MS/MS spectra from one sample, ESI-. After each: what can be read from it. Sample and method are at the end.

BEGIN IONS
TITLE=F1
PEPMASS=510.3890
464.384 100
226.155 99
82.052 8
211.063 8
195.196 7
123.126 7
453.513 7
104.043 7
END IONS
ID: Formula candidates: C28H52N3O5- (71% of fragment height). Losses from the precursor: CH2O2 to 464.384. Eluted at 184 s. Collision energy 35.

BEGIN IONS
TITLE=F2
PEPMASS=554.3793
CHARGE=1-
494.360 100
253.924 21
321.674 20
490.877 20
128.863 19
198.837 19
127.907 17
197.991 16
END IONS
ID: A weak lead: LPC O-18:0, C26H56NO6P, [M+HCOO]-. A better scan would help confirm this. (p = 0.57). Eluted at 185 s. Collision energy 35.
Peak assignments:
494.360 C25H53NO6P-

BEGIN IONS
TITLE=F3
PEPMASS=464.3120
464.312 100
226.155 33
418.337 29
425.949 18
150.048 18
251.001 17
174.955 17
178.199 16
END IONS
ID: Ion formula probably C23H47NO6P-. A better scan would help confirm this. The spectrum may be mixed. Eluted at 185 s. Collision energy 35.

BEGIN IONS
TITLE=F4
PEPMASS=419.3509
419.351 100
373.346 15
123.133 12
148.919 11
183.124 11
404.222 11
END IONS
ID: Ion formula C27H47O3-; adduct and structure open. A better scan would help confirm this. The spectrum may be mixed. Eluted at 186 s. Collision energy 35.

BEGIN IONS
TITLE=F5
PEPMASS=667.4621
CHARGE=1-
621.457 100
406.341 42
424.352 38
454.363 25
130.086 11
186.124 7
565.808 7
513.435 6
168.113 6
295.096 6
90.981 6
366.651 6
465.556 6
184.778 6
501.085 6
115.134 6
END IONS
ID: Formula candidates: C35H63N4O8- (71% of fragment height). Losses from the precursor: CH2O2 to 621.457. Eluted at 187 s. Collision energy 35.

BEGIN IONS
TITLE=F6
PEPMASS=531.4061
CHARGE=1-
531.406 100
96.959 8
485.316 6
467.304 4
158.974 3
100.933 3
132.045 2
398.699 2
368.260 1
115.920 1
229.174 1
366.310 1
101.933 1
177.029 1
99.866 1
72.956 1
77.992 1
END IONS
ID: Likely formula C30H60O5S ([M-H]-, ion C30H59O5S-). Eluted at 189 s. Collision energy 35.

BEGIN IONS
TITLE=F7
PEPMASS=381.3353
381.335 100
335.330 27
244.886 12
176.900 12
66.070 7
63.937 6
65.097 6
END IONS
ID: Ion formula probably C24H45O3-. A better scan would help confirm this. Eluted at 189 s. Collision energy 35.

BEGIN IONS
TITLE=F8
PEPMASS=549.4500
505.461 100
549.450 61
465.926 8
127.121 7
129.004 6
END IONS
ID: Ion formula probably C34H61O5-. (p = 0.68). Eluted at 190 s. Collision energy 35.
Peak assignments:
549.450 C34H61O5- (precursor)
505.461 C33H61O3-

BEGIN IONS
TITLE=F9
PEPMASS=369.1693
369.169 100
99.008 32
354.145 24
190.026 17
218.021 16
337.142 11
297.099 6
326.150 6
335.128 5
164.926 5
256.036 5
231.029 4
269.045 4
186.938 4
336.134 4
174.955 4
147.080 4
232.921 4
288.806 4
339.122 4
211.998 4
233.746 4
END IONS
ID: Likely formula C22H26O5 ([M-H]-, ion C22H25O5-). (p = 0.85) The spectrum may be mixed. Eluted at 191 s. Collision energy 35.
Chance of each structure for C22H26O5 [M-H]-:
6-linalyl-2-O,3-dimethylflaviolin, C=CC(C)(CCC=C(C)C)c1c(O)cc2c(c1O)C(=O)C(C)=C(OC)C2=O: 0.11
COC1=C(CC2=C(C)CC(C)(C)CC2)C(=O)c2c(cc(O)c(C)c2O)C1=O: 0.09
7-O-geranyl-2-O,3-dimethylflaviolin, COC1=C(C)C(=O)c2c(O)cc(OCC=C(C)CCC=C(C)C)cc2C1=O: 0.05
Furaquinocin C, COC1=C(C)C(=O)c2c(cc(O)c3c2OC(C)C3(C)CCC=C(C)C)C1=O: 0.04
not listed: 0.71
Peak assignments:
369.169 C22H25O5- (precursor)
339.122 C20H19O5-
337.142 C21H21O4-
335.128 C21H19O4-
269.045 C15H9O5-
231.029 C12H7O5-
147.080 C10H11O-
99.008 C4H3O3-

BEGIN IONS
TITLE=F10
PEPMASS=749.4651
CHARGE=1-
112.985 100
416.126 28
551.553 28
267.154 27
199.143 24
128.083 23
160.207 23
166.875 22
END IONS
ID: Ion formula probably C37H66N4NaO10-. This ion alone may not settle the call. (p = 0.55). Eluted at 191 s. Collision energy 35.
Peak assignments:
128.083 C5H10N3O-
112.985 C2H2NaO4-

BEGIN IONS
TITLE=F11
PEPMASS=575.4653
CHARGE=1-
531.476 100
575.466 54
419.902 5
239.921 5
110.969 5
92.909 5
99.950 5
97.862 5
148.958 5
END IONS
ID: Ion formula probably C36H63O5-. (p = 0.55). Eluted at 191 s. Collision energy 35.
Peak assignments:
575.466 C36H63O5- (precursor)
531.476 C35H63O3-

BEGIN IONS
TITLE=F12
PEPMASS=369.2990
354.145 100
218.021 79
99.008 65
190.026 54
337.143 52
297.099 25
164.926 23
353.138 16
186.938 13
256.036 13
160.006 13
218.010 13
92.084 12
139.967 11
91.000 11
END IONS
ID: Ion formula probably C22H41O4-. A better scan would help confirm this. The spectrum may be mixed. Eluted at 191 s. Collision energy 35.

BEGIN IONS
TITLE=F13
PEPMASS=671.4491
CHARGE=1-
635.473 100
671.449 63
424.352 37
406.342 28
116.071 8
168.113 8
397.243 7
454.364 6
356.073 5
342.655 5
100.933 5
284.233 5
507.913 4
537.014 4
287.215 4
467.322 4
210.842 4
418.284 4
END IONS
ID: Ion formula probably C38H62F3O6-. This ion alone may not settle the call. Eluted at 192 s. Collision energy 35.

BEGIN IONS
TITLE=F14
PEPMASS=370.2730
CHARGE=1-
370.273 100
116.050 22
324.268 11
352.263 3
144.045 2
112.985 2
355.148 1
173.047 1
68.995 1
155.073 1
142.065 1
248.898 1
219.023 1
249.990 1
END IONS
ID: Ion formula probably C24H36NO2-. (p = 0.80). Eluted at 192 s. Collision energy 35.
Peak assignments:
370.273 C24H36NO2- (precursor)
352.263 C24H34NO-
324.268 C23H34N-
144.045 C9H6NO-
142.065 C10H8N-
116.050 C8H6N-

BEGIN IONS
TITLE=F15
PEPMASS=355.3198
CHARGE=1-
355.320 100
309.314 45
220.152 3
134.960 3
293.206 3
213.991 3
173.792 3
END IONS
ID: Ion formula probably C22H43O3-. (p = 0.88). Eluted at 193 s. Collision energy 35.
Peak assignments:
355.320 C22H43O3- (precursor)
309.314 C21H41O-

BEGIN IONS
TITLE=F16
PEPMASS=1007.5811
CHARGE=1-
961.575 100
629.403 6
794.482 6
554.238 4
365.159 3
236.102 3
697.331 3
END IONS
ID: Ion formula probably C57H79N6O10-. (p = 0.69). Eluted at 194 s. Collision energy 35.
Peak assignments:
961.575 C56H77N6O8-

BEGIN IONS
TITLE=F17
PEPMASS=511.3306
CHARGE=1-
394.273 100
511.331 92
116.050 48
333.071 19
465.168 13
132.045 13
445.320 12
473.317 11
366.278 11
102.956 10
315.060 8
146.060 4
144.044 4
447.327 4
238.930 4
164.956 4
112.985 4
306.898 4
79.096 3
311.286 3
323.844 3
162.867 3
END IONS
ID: Ion formula probably C34H43N2O2-. (p = 0.54). Eluted at 194 s. Collision energy 35.
Peak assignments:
511.331 C34H43N2O2- (precursor)
473.317 C31H41N2O2-
445.320 C30H41N2O-
394.273 C26H36NO2-
366.278 C25H36NO-
146.060 C9H8NO-
144.044 C9H6NO-
132.045 C8H6NO-
116.050 C8H6N-

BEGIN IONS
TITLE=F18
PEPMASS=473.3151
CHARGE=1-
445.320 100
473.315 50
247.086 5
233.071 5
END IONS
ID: Formula candidates: C31H41N2O2- (87% of fragment height). Losses from the precursor: CO to 445.320. Eluted at 194 s. Collision energy 35.

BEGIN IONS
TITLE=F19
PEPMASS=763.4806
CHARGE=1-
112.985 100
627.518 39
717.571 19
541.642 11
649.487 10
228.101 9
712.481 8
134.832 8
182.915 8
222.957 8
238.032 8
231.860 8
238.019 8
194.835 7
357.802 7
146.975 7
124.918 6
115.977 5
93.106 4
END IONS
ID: Ion formula probably C38H68N4NaO10-. This ion alone may not settle the call. (p = 0.86). Eluted at 197 s. Collision energy 35.
Peak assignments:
112.985 C2H2NaO4-

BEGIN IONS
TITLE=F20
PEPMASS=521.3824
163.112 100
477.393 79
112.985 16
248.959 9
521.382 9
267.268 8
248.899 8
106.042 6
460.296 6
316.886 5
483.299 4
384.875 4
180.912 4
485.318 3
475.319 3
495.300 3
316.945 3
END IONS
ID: Ion formula probably C31H53O6-. (p = 0.67). Eluted at 197 s. Collision energy 35.
Peak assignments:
521.382 C31H53O6- (precursor)
477.393 C30H53O4-
267.268 C18H35O-
163.112 C11H15O-

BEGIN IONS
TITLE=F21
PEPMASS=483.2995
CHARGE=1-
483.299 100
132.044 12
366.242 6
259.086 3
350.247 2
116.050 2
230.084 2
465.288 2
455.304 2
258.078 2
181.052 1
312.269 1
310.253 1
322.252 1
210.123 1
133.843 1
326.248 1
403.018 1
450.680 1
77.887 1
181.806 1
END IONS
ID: Formula candidates: C32H39N2O2- (80% of fragment height). Losses from the precursor: H2O to 465.288, CO to 455.304. Eluted at 198 s. Collision energy 35.

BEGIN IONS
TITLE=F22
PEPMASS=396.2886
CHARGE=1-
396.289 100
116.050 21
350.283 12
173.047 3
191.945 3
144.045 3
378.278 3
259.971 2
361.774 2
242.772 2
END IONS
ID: Formula candidates: C26H38NO2- (68% of fragment height); C21H38N3O4- (68% of fragment height); C19H43NO5P- (68% of fragment height). Under C26H38NO2-: peaks explained: 378.278 C26H36NO-, 350.283 C25H36N-, 144.045 C9H6NO-, 116.050 C8H6N-. Losses from the precursor: H2O to 378.278, CH2O2 to 350.283. Eluted at 198 s. Collision energy 35.

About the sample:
Sample origin: Homo sapiens
Acquired on: Obitrap ID-X Tribrid
This injection: time: 834 days post-mortem; material: tibial bone; clinical group: deceased body donor; method: HILIC, negative ESI, metabolomics; decomposition stage: Skeletonised
Project: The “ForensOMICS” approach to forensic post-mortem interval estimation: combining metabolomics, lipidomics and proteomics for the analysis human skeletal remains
